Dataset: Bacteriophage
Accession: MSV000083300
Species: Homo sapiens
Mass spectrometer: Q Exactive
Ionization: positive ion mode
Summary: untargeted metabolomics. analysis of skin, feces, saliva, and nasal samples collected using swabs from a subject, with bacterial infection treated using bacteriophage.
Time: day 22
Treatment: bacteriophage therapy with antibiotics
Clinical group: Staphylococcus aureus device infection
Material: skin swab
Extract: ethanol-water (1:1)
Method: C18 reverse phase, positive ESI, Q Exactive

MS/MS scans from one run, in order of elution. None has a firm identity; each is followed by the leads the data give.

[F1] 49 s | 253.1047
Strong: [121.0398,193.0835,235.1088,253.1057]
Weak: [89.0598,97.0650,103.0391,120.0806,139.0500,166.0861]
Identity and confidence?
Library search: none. Formula: undetermined. Precursor loses C2H4O2 to 193.0835. By mass alone: 120.0806 C8H10N+, 103.0391 C4H7O3+, 97.0650 C6H9O+, 89.0598 C4H9O2+. Often a marker: 120.0806 (phenylalanine immonium), 89.0598 (polyethylene glycol unit); isomers are possible.

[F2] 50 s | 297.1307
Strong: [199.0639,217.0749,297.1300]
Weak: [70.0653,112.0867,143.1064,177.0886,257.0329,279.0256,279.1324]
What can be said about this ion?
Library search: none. Formula: undetermined. By mass alone: 143.1064 C8H15O2+, 112.0867 C5H10N3+, 70.0653 C4H8N+. Often a marker: 70.0653 (proline immonium); isomers are possible.

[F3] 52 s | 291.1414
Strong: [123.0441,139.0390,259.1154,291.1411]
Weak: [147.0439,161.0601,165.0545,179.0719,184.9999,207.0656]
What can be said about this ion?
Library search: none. Tentative formulas, best first: C11H24NaO7+ (70% of fragment height). The first would be C11H24O7 as [M+Na]+. If C11H24NaO7+: main product ions: 259.1154 C10H20NaO6+, 139.0390 C7H7O3+, 123.0441 C7H7O2+. Precursor loses CH4O to 259.1154.

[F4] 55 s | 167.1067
Strong: [81.0701 [C6H9+ (loss of C4H6O2)],93.0698 [C7H9+ (loss of C3H6O2)],107.0856 [C8H11+ (loss of C2H4O2)],109.0648 [C7H9O+ (loss of C3H6O)],121.0649 [C8H9O+ (loss of C2H6O)],125.0597 [C7H9O2+ (loss of C3H6)],125.0960 [C8H13O+ (loss of C2H2O)],149.0598,149.0962 [C10H13O+ (loss of H2O)],167.1068 [C10H15O2+ precursor]]
Which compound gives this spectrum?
C10H15O2+; most likely C10H14O2 as [M+H]+. No structure assigned. Confidence 0.84.

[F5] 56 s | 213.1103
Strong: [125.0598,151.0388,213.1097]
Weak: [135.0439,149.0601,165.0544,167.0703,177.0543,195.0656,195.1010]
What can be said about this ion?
Ion formula probably C9H18NaO4+. The call may need more than this one scan.

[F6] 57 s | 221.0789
Strong: [179.0699 [C10H11O3+ (loss of H3NaO)],221.0785 [C10H14NaO4+ precursor]]
Weak: [91.0540 [C7H7+],123.0419 [C5H8NaO2+ (loss of C5H6O2)],147.0802 [C10H11O+ (loss of H3NaO3)],161.0597 [C10H9O2+ (loss of H5NaO2)],175.0753,175.1115,193.0859,203.0703]
Annotation?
Ion formula probably C10H14NaO4+. This scan alone may not settle the call. Confidence 0.77.

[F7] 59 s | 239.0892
Strong: [89.0598 [C4H9O2+],133.0860 [C6H13O3+],239.0904 [C10H16NaO5+ precursor]]
Weak: [99.0441 [C5H7O2+],123.0798 [C8H11O+],177.1123,179.0687 [C8H12NaO3+ (loss of C2H4O2)],193.0868,221.0797,221.1168]
Best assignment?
C10H16NaO5+; most likely C10H16O5 as [M+Na]+. No structure assigned. Confidence 0.90.

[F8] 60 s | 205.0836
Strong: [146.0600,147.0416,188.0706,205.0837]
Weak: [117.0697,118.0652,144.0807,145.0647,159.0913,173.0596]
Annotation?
Ion formula probably C10H14NaO3+. This scan alone may not settle the call. Much of the strong signal is not assigned to this ion.

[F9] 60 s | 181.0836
Strong: [181.0847 [C8H14NaO3+ precursor]]
Weak: [91.0543 [C7H7+ (loss of CH7NaO3)],93.0699 [C7H9+ (loss of CH5NaO3)],95.0492 [C6H7O+ (loss of C2H7NaO2)],99.0441 [C5H7O2+ (loss of C3H7NaO)],121.0648 [C8H9O+ (loss of H5NaO2)],135.0804,139.0754 [C8H11O2+ (loss of H3NaO)],163.0753,166.0624]
What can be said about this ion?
Ion formula probably C8H14NaO3+. The call may need more than this one scan. Confidence 0.72.

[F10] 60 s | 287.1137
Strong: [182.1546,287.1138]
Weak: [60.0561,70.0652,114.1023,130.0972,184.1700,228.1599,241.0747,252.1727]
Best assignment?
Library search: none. Formula: undetermined. By mass alone: 130.0972 C5H12N3O+, 70.0652 C4H8N+. Often a marker: 70.0652 (proline immonium); isomers are possible.

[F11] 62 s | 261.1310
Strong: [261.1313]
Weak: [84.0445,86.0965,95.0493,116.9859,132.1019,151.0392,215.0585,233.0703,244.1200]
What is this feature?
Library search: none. Formula: undetermined. By mass alone: 132.1019 C6H14NO2+, 95.0493 C6H7O+, 86.0965 C5H12N+, 84.0445 C4H6NO+. Often a marker: 86.0965 (leucine or isoleucine immonium), 84.0445 (glutamate or glutamine fragment); isomers are possible.

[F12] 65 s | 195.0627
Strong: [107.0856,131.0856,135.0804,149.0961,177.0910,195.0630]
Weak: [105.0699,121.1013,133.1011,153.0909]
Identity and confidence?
Ion formula probably C8H12NaO4+.

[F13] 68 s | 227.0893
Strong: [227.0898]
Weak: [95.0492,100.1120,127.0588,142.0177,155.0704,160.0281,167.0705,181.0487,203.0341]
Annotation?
Ion formula probably C9H16NaO5+. This scan alone may not settle the call.

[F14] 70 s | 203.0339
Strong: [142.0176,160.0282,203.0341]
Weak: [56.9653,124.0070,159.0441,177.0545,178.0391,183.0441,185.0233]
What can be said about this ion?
Likely calcium adduct ion: CaC5H11N2O4+. Confidence 0.81.

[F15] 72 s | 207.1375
Strong: [149.0962 [C10H13O+ (loss of C3H6O)],165.1278 [C11H17O+ (loss of C2H2O)],207.1377 [C13H19O2+ precursor]]
Weak: [105.0699 [C8H9+],109.0650 [C7H9O+ (loss of C6H10O)],123.0805 [C8H11O+ (loss of C5H8O)],147.1173 [C11H15+ (loss of C2H4O2)],161.0960 [C11H13O+ (loss of C2H6O)],165.0910 [C10H13O2+ (loss of C3H6)],189.1278 [C13H17O+ (loss of H2O)]]
What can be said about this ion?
C13H19O2+; most likely C13H18O2 as [M+H]+. No structure assigned. Confidence 0.78.
Structure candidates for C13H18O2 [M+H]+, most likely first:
- 4-Oxo-b-ionone, CC(=O)C=CC1=C(C)C(=O)CCC1(C)C, p=7%
- CC1=CCC2(O1)C(C)=CC(=O)CC2(C)C, p=6%
- 3,5,5-trimethyl-4-[(E)-3-oxobut-1-enyl]cyclohex-3-en-1-one, CC(=O)C=CC1=C(C)CC(=O)CC1(C)C, p=5%
- something else, p=82%

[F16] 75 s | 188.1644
Strong: [129.0910 [C7H13O2+ (loss of C3H9N)]]
Weak: [57.0704,85.0649,118.0654,142.0863,144.0810,146.0601,156.0370,170.0598,188.1645 [C10H22NO2+ precursor]]
Identity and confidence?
C10H22NO2+; most likely C10H22NO2 as [M]+. No structure assigned. Likely class: Organonitrogen compounds. Confidence 0.89.
Structure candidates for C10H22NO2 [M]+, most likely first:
- trimethyl(2-pentanoyloxyethyl)azanium, CCCCC(=O)OCC[N+](C)(C)C, p=19%
- trimethyl-[2-(3-methylbutanoyloxy)ethyl]azanium, CC(C)CC(=O)OCC[N+](C)(C)C, p=16%
- something else, p=65%

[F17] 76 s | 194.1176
Strong: [135.0441 [C8H7O2+ (loss of C3H9N)],194.1175 [C11H16NO2+ precursor]]
Weak: [56.9653,58.0656 [C3H8N+],176.0701,189.0431]
Annotation?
C11H16NO2+; most likely C11H16NO2 as [M]+. No structure assigned. Confidence 0.87.
Structure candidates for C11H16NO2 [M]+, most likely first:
- (4-carboxyphenyl)methyl-trimethylazanium, C[N+](C)(C)Cc1ccc(C(=O)O)cc1, p=51%
- (3-carboxyphenyl)methyl-trimethylazanium, C[N+](C)(C)Cc1cccc(C(=O)O)c1, p=6%
- something else, p=43%

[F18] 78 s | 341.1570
Strong: [341.1573 [C15H26NaO7+ precursor]]
Weak: [85.9961,323.1474 [C15H24NaO6+ (loss of H2O)]]
Identity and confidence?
C15H26NaO7+; most likely C15H26O7 as [M+Na]+. No structure assigned. This scan alone may not settle the call. Confidence 0.86.

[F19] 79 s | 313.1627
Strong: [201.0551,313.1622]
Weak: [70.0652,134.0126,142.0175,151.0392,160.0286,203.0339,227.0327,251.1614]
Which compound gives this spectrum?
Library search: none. Formula: undetermined. By mass alone: 70.0652 C4H8N+. Often a marker: 70.0652 (proline immonium); isomers are possible.

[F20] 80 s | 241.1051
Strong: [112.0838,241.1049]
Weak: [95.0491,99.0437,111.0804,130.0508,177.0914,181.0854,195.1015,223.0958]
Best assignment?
Ion formula probably C10H18NaO5+. This scan alone may not settle the call.

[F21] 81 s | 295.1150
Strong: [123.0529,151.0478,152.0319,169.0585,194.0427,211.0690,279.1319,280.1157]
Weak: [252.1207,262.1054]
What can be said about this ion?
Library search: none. Formula: undetermined.

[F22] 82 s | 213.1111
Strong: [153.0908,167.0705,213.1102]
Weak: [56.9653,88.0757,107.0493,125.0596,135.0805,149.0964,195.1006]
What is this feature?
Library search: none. Formula: undetermined. Precursor loses H2O to 195.1006, C2H4O2 to 153.0908. By mass alone: 167.0705 C9H11O3+, 149.0964 C10H13O+, 135.0805 C9H11O+, 125.0596 C7H9O2+, 107.0493 C7H7O+, 88.0757 C4H10NO+.

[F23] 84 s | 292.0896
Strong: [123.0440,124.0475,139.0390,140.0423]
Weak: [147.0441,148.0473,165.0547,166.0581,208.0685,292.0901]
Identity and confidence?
Likely epicatechin, Oc1cc(O)c2c(c1)OC(c1ccc(O)c(O)c1)C(O)C2 (C15H14O6, [M+H]+). Likely class: Flavonoids. The selected precursor is its M+1 isotope peak. Confidence 0.76.

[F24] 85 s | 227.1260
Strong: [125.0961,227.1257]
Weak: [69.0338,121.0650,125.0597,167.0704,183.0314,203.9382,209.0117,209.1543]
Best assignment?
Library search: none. Formula: undetermined. By mass alone: 167.0704 C9H11O3+, 125.0961 C8H13O+, 125.0597 C7H9O2+, 121.0650 C8H9O+.

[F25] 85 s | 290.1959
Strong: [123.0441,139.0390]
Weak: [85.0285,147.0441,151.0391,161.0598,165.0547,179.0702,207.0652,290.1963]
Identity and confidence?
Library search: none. Formula: undetermined.

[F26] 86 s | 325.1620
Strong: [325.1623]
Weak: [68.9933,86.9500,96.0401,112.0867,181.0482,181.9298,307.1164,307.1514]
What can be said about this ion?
Ion formula C15H26NaO6+; adduct and structure open. This scan alone may not settle the call.

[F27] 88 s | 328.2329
Strong: [89.0598 [C4H9O2+],133.0859 [C6H13O3+],177.1122 [C8H17O4+],283.1753 [C12H27O7+ (loss of C2H7N)]]
Weak: [107.0703 [C4H11O3+],151.0964,195.1226,221.1394,239.1489 [C10H23O6+ (loss of C4H11NO)],328.2336 [C14H34NO7+ precursor]]
What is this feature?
[M+NH4]+ of C14H30O7; best candidate, uncertain: CCOCCOCCOCCOCCOCCOCCO. Likely class: Organooxygen compounds. Confidence 0.63.
Structure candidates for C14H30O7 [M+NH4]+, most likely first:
- CCOCCOCCOCCOCCOCCOCCO, p=63%
- something else, p=37%

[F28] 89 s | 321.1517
Strong: [303.1414 [C12H24NaO7+ (loss of H2O)],321.1519 [C12H26NaO8+ precursor]]
Weak: [126.0155,153.1831,163.0272,207.0535,233.0706,277.0961]
Identity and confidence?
Ion formula probably C12H26NaO8+. This scan alone may not settle the call. Confidence 0.90.

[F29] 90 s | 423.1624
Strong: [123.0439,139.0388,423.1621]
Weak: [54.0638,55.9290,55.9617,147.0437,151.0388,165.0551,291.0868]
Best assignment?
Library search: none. Formula: undetermined. By mass alone: 139.0388 C7H7O3+, 123.0439 C7H7O2+.

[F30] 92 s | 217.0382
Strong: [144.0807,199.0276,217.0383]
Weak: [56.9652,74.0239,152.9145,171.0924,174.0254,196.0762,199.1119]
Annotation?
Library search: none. Formula: undetermined. Precursor loses H2O to 199.0276. By mass alone: 74.0239 C2H4NO2+.

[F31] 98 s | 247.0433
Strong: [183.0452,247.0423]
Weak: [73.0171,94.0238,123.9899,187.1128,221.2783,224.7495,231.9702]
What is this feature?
Ion formula C8H16NaO3S2+; adduct and structure open. Another ion of the same compound would help confirm this.

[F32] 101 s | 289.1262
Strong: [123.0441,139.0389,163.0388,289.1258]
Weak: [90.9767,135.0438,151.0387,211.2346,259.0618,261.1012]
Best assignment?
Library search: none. Tentative formulas, best first: C11H22NaO7+ (62% of fragment height). By mass alone: 139.0389 C7H7O3+, 123.0441 C7H7O2+.

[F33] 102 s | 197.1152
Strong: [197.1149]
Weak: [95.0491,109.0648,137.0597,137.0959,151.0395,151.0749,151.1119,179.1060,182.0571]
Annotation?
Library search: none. Formula: undetermined. By mass alone: 137.0959 C9H13O+, 95.0491 C6H7O+.

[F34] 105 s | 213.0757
Strong: [107.0492 [C7H7O+],140.0467 [C7H8O3+•],155.0703 [C8H11O3+ (piece *c1cc(OC)c(O)c(OC)c1)],163.0388 [C9H7O3+ (loss of CH6O2)],167.0705 [C9H11O3+ (loss of CH2O2)],213.0766 [C10H13O5+ precursor]]
Weak: [123.0444 [C7H7O2+ (loss of C3H6O3)],125.0601 [C7H9O2+ (loss of C3H4O3)],135.0443 [C8H7O2+ methylenedioxybenzyl or methoxybenzoyl],195.0659 [C10H11O4+ (loss of H2O)]]
Annotation?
Likely Danielone, COc1cc(C(=O)CO)cc(OC)c1O (C10H12O5, [M+H]+). Likely class: Organooxygen compounds. Confidence 0.74.
Structure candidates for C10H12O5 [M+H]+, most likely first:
- Danielone, COc1cc(C(=O)CO)cc(OC)c1O, p=74%
- something else, p=26%
